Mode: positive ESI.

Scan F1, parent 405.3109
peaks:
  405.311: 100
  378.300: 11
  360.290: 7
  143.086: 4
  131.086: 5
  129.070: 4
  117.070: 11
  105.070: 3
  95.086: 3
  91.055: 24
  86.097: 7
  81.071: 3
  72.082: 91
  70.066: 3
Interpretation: C24H41N2O3+; most likely C24H40N2O3 as [M+H]+. No structure assigned. Collision energy 27.5.
Annotated peaks: 72.082 = C4H10N+; 86.097 = C5H12N+; 91.055 = C7H7+; 117.070 = C9H9+; 129.070 = C10H9+; 131.086 = C10H11+; 143.086 = C11H11+; 360.290 = C23H38NO2+ (loss of CH3NO); 378.300 = C23H40NO3+ (loss of HCN); 405.311 = precursor

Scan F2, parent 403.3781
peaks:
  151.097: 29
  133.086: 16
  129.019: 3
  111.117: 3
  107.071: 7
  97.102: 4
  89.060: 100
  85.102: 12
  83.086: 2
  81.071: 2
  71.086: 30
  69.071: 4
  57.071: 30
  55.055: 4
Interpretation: Likely 2-[2-(2-octadecoxyethoxy)ethoxy]ethanol, CCCCCCCCCCCCCCCCCCOCCOCCOCCO or a close isomer (C24H50O4, [M+H]+). Collision energy 27.5.
Ranked candidates for C24H50O4 [M+H]+: 2-[2-(2-octadecoxyethoxy)ethoxy]ethanol, CCCCCCCCCCCCCCCCCCOCCOCCOCCO: 71%; not listed: 29%
Annotated peaks: 55.055 = C4H7+; 57.071 = C4H9+; 71.086 = C5H11+; 85.102 = C6H13+; 107.071 = C4H11O3+; 151.097 = C6H15O4+

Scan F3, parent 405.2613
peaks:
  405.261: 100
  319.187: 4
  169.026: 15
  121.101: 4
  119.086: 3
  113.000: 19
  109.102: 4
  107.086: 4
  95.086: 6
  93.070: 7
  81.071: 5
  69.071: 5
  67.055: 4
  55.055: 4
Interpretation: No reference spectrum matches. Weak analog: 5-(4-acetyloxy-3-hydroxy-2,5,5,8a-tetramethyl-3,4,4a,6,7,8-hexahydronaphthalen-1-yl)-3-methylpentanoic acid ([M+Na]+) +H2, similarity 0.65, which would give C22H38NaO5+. Formula: undetermined. By mass alone: 121.101 C9H13+, 119.086 C9H11+, 109.102 C8H13+, 107.086 C8H11+, 95.086 C7H11+, 93.070 C7H9+. Collision energy 27.5.

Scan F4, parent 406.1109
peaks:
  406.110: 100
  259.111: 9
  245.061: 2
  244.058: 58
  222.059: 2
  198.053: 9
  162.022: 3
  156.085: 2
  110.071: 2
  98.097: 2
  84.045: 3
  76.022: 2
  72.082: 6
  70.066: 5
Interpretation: C17H21NNaO9+; most likely C17H21NO9 as [M+Na]+. No structure assigned. Collision energy 27.5.
Annotated peaks: 70.066 = C4H8N+; 72.082 = C4H10N+; 84.045 = C4H6NO+; 198.053 = C10H9NNaO2+; 244.058 = C11H11NNaO4+; 406.110 = precursor

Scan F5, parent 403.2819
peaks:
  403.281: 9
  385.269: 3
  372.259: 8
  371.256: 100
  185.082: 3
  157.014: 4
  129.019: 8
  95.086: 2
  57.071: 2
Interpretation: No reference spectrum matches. Candidate ion formulas, none certain: C23H40NaO4+ (51% of fragment height). Losses from the precursor: CH4O to 371.256. By mass alone: 129.019 C5H5O4+. Collision energy 27.5.

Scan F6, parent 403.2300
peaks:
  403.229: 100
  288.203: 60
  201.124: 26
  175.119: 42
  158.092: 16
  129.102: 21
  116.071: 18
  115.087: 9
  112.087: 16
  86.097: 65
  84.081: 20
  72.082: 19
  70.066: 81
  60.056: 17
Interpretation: Tentatively aspartylleucylarginine, CC(C)CC(NC(=O)C(N)CC(=O)O)C(=O)NC(CCCN=C(N)N)C(=O)O or a related isomer (C16H30N6O6, [M+H]+). Likely class: Polypeptides. Collision energy 27.5.
Ranked candidates for C16H30N6O6 [M+H]+: aspartylleucylarginine, CC(C)CC(NC(=O)C(N)CC(=O)O)C(=O)NC(CCCN=C(N)N)C(=O)O: 29%; Asp-Ile-Arg, CCC(C)C(NC(=O)C(N)CC(=O)O)C(=O)NC(CCCN=C(N)N)C(=O)O: 10%; not listed: 61%
Annotated peaks: 70.066 = C4H8N+; 72.082 = C4H10N+; 84.081 = C5H10N+; 86.097 = C5H12N+; 112.087 = C5H10N3+; 115.087 = C5H11N2O+; 116.071 = C5H10NO2+; 129.102 = C6H13N2O+; 158.092 = C6H12N3O2+; 175.119 = C6H15N4O2+; 201.124 = C9H17N2O3+; 288.203 = C12H26N5O3+; 403.229 = precursor

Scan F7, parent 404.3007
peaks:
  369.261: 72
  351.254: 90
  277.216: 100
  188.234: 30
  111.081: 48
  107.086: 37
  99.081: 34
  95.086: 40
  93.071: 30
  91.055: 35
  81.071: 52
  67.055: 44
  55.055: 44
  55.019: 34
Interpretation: Tentative composition C21H42NO6+. Collision energy 27.5.
Annotated peaks: 55.019 = C3H3O+; 55.055 = C4H7+; 67.055 = C5H7+; 81.071 = C6H9+; 91.055 = C7H7+; 93.071 = C7H9+; 95.086 = C7H11+; 99.081 = C6H11O+; 107.086 = C8H11+; 111.081 = C7H11O+; 277.216 = C18H29O2+; 351.254 = C21H35O4+ (loss of 2 H2O + NH3)

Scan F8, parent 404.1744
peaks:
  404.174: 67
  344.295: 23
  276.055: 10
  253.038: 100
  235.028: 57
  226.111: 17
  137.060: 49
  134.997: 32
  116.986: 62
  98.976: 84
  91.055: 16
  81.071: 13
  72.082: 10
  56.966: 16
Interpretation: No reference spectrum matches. Formula: undetermined. By mass alone: 91.055 C7H7+, 81.071 C6H9+. Commonly read as 91.055 (benzyl or tropylium), though other structures fit. Collision energy 27.5.

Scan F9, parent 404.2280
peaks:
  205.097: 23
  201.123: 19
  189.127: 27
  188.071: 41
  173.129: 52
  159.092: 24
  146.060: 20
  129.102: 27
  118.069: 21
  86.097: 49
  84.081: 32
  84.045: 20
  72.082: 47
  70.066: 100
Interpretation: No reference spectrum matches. Formula: undetermined. By mass alone: 173.129 C8H17N2O2+, 159.092 C10H11N2+, 146.060 C9H8NO+, 129.102 C6H13N2O+, 86.097 C5H12N+, 84.081 C5H10N+, 84.045 C4H6NO+. Commonly read as 159.092 (tryptophan immonium), 86.097 (leucine or isoleucine immonium), 84.081 (lysine or pipecolate immonium), though other structures fit. Collision energy 27.5.

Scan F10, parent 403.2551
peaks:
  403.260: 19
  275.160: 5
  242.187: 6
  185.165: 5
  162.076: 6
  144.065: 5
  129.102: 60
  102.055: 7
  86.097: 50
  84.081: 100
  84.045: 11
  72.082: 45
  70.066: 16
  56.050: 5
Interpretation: C18H35N4O6+; most likely C18H34N4O6 as [M+H]+. No structure assigned. Collision energy 27.5.
Annotated peaks: 56.050 = C3H6N+; 70.066 = C4H8N+; 72.082 = C4H10N+; 84.045 = C4H6NO+; 84.081 = C5H10N+; 86.097 = C5H12N+; 102.055 = C4H8NO2+; 129.102 = C6H13N2O+; 144.065 = C6H10NO3+; 162.076 = C6H12NO4+; 185.165 = C10H21N2O+; 242.187 = C12H24N3O2+; 403.260 = precursor

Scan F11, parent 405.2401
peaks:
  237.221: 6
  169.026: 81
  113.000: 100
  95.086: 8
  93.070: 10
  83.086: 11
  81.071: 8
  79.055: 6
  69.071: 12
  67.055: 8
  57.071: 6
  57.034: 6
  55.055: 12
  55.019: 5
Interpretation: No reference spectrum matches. Candidate ion formulas, none certain: C20H38O6P+ (64% of fragment height). By mass alone: 95.086 C7H11+, 93.070 C7H9+, 83.086 C6H11+, 81.071 C6H9+. Collision energy 27.5.

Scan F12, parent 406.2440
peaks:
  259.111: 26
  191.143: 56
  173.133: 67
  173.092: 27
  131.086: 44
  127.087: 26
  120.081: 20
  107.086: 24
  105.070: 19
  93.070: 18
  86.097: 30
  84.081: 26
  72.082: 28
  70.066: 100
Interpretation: Tentative composition C19H36NO8+. Collision energy 27.5.
Annotated peaks: 93.070 = C7H9+; 105.070 = C8H9+; 107.086 = C8H11+; 131.086 = C10H11+; 173.133 = C13H17+; 191.143 = C13H19O+

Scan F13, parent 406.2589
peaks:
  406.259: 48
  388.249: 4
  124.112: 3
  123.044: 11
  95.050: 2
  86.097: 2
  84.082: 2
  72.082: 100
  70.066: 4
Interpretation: Tentative composition C23H36NO5+. Collision energy 27.5.
Annotated peaks: 70.066 = C4H8N+; 72.082 = C4H10N+; 123.044 = C7H7O2+; 406.259 = precursor

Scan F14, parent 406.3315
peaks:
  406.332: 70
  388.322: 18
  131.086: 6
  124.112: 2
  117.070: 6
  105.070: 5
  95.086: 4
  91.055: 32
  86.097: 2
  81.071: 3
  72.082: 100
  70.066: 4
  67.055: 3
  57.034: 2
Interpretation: C25H44NO3+; most likely C25H43NO3 as [M+H]+. No structure assigned. Collision energy 27.5.
Annotated peaks: 72.082 = C4H10N+; 91.055 = C7H7+; 95.086 = C7H11+; 105.070 = C8H9+; 117.070 = C9H9+; 131.086 = C10H11+; 388.322 = C25H42NO2+ (loss of H2O); 406.332 = precursor

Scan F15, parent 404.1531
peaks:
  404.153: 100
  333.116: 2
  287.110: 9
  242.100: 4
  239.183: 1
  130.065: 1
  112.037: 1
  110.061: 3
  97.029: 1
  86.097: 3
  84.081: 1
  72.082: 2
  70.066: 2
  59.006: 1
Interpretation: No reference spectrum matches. Candidate ion formulas, none certain: C15H27NNaO10+ (57% of fragment height); C21H26NO5S+ (51% of fragment height). Losses from the precursor: C6H10O5 to 242.100. By mass alone: 130.065 C9H8N+, 110.061 C6H8NO+, 84.081 C5H10N+. Collision energy 27.5.
